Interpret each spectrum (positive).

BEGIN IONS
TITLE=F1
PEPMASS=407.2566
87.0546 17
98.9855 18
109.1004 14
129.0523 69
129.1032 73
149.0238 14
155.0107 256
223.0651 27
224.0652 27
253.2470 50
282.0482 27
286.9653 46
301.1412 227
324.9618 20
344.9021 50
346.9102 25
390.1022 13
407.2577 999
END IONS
Low-mass fragments fit 129.1032 C6H13N2O+, 87.0546 C3H7N2O+. tR 103 s.

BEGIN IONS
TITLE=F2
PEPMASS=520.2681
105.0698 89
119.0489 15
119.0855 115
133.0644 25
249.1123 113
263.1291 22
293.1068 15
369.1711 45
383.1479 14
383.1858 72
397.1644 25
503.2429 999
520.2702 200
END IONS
Best ion formula, uncertain: C31H38NO6+. tR 106 s.
Peaks:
m/z 105.0698 C8H9+
m/z 119.0855 C9H11+
m/z 249.1123 C14H17O4+
m/z 383.1858 C23H27O5+
m/z 503.2429 C31H35O6+ (NH3 lost)
m/z 520.2702 C31H38NO6+ (precursor)

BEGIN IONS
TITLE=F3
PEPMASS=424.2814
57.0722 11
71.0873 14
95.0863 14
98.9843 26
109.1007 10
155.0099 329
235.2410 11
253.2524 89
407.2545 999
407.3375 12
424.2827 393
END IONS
Precursor loses NH3 to 407.2545. Ranked ion formulas (unconfirmed): C20H43NO6P+ 0.73; C25H39NNaO3+ 0.22. Assuming C20H43NO6P+: peaks explained: 407.2545 C20H40O6P+, 253.2524 C17H33O+, 155.0099 C3H8O5P+. tR 107 s.

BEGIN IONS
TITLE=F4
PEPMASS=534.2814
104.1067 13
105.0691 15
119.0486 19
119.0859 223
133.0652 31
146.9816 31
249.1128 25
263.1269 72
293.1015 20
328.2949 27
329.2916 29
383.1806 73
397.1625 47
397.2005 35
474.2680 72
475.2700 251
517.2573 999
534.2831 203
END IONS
Ranked ion formulas (unconfirmed): C27H40N3O8+ 0.60. Assuming C27H40N3O8+: main product ions: 517.2573 C27H37N2O8+, 397.1625 C18H25N2O8+, 383.1806 C18H27N2O7+, 263.1269 C15H19O4+, 119.0859 C9H11+. tR 115 s.

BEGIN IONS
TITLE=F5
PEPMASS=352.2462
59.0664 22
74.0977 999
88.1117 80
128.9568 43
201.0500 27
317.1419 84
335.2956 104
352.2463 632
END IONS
Ion formula C20H34NO4+; adduct and structure open. This scan alone may not settle the call. tR 138 s.

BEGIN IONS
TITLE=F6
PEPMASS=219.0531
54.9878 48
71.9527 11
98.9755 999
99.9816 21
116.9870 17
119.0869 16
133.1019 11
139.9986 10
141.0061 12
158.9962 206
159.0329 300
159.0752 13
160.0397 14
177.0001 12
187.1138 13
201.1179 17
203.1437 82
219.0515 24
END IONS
Precursor loses C2H4O2 to 159.0329. Ranked ion formulas (unconfirmed): C8H12ClN2O3+ 0.11. tR 145 s.

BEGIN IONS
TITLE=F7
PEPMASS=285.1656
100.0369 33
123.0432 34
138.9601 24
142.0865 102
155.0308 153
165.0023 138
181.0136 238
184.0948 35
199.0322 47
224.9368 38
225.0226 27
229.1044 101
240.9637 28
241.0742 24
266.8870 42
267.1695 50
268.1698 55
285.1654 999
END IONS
Unknown. tR 148 s.

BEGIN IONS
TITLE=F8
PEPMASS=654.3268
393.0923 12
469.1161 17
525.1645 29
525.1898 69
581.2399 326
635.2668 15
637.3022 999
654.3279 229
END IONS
[M+NH4]+ of C33H50O8P2; best candidate, uncertain: CC(C)(C)c1ccc(OP2(=O)OCC3(CO2)COP(=O)(Oc2ccc(C(C)(C)C)cc2C(C)(C)C)OC3)c(C(C)(C)C)c1. tR 162 s.
Peaks:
m/z 581.2399 C29H43O8P2+ (C4H11N lost)
m/z 637.3022 C33H51O8P2+ (NH3 lost)
m/z 654.3279 C33H54NO8P2+ (precursor)
Structure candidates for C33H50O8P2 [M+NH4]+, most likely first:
62% CC(C)(C)c1ccc(OP2(=O)OCC3(CO2)COP(=O)(Oc2ccc(C(C)(C)C)cc2C(C)(C)C)OC3)c(C(C)(C)C)c1
38% other

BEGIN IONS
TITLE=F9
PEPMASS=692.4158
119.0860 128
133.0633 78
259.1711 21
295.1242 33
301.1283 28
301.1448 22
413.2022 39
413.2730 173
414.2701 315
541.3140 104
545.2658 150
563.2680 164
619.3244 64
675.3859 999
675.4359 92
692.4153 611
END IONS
Precursor loses NH3 to 675.3859. Low-mass fragments fit 119.0860 C9H11+. tR 162 s.

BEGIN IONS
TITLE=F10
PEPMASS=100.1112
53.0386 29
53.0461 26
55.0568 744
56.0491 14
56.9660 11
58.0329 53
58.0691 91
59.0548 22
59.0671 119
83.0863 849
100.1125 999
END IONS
Best ion formula, uncertain: C6H14N+. May be an in-source fragment. tR 169 s.

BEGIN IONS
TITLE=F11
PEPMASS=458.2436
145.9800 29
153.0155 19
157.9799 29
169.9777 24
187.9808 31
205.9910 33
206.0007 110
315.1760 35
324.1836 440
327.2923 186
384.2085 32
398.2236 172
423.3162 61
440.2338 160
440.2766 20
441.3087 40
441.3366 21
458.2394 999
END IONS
Precursor loses H2O to 440.2338, C2H4O2 to 398.2236. tR 193 s.

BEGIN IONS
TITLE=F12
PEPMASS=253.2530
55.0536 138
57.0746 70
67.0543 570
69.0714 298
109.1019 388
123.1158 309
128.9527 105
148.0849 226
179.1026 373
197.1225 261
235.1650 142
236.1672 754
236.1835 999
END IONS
Best ion formula, uncertain: C17H33O+. May be an in-source fragment. tR 194 s.

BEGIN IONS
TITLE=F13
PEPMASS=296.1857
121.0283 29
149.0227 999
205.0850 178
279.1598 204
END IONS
[M+NH4]+ of C16H22O4; probably Dibutyl phthalate, CCCCOC(=O)c1ccccc1C(=O)OCCCC or a near isomer. tR 195 s.
Peaks:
m/z 149.0227 C8H5O3+
m/z 279.1598 C16H23O4+ (NH3 lost)
Structure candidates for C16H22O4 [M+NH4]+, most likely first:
45% Dibutyl phthalate, CCCCOC(=O)c1ccccc1C(=O)OCCCC
3% Diisobutyl phthalate, CC(C)COC(=O)c1ccccc1C(=O)OCC(C)C
52% other

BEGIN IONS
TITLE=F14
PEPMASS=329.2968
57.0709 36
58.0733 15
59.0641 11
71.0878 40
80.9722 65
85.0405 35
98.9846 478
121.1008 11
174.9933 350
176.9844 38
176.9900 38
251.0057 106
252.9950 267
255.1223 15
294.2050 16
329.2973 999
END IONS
Best ion formula, uncertain: C20H42OP+. Another ion of the same compound would help confirm this. tR 195 s.

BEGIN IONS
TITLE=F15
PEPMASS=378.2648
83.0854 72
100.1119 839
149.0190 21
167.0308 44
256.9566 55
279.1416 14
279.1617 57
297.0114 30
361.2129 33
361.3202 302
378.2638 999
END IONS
Low-mass fragments fit 100.1119 C6H14N+, 83.0854 C6H11+. tR 196 s.

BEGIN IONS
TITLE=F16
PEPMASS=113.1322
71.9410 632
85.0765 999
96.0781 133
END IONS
Best ion formula, uncertain: C8H17+. tR 219 s.

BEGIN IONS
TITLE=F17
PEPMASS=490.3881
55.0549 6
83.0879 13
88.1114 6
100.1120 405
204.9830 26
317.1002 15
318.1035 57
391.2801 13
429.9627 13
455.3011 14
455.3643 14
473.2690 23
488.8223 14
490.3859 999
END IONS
C30H52NO4+; most likely C30H51NO4 as [M+H]+. No structure assigned. This scan alone may not settle the call. tR 230 s.
Peaks:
m/z 100.1120 C6H14N+
m/z 490.3859 C30H52NO4+ (precursor)

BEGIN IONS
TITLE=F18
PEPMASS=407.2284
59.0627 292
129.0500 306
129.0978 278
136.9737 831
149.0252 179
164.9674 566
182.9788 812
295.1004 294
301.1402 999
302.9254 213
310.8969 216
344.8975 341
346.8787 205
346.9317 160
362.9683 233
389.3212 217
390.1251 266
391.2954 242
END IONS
Best ion formula, uncertain: C20H39O4S2+. tR 242 s.

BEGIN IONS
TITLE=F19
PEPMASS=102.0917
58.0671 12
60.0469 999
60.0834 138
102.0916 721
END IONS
Best ion formula, uncertain: C5H12NO+. tR 246 s.

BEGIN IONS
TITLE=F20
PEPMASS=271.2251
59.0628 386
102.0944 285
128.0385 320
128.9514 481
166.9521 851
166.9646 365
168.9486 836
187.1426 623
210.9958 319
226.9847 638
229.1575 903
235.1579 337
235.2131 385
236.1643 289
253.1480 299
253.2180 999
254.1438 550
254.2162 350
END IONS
No confident match or formula. tR 249 s.

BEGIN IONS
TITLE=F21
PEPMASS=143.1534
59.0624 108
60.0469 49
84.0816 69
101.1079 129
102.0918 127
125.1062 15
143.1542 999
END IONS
C8H19N2+; most likely C8H18N2 as [M+H]+. No structure assigned. tR 279 s.

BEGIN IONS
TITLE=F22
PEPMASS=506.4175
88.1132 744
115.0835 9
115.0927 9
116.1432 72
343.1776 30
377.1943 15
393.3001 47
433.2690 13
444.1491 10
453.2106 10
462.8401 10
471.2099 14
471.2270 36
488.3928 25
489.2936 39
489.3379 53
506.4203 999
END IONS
Low-mass fragments fit 116.1432 C7H18N+, 88.1132 C5H14N+. Ranked ion formulas (unconfirmed): C31H56NO4+ 0.14. tR 288 s.

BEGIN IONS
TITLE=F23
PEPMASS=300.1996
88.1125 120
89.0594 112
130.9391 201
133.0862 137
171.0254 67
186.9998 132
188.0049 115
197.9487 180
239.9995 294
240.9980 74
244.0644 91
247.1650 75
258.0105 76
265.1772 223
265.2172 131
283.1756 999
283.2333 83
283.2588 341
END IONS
Low-mass fragments fit 89.0594 C4H9O2+, 88.1125 C5H14N+. tR 308 s.

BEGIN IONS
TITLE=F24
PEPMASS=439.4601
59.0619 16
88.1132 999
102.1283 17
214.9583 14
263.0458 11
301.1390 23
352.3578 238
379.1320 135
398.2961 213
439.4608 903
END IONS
C28H59N2O+; most likely C28H59N2O as [M]+. No structure assigned. tR 312 s.
Peaks:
m/z 88.1132 C5H14N+
m/z 352.3578 C23H46NO+ (C5H13N lost)
m/z 439.4608 C28H59N2O+ (precursor)

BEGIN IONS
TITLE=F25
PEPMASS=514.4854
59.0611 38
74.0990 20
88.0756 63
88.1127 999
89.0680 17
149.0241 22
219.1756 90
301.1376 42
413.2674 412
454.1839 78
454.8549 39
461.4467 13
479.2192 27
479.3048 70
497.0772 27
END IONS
Low-mass fragments fit 88.1127 C5H14N+, 88.0756 C4H10NO+. tR 335 s.

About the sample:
Sample: run type: standard; material: lipid standards; method: positive mode QTOF
Dataset: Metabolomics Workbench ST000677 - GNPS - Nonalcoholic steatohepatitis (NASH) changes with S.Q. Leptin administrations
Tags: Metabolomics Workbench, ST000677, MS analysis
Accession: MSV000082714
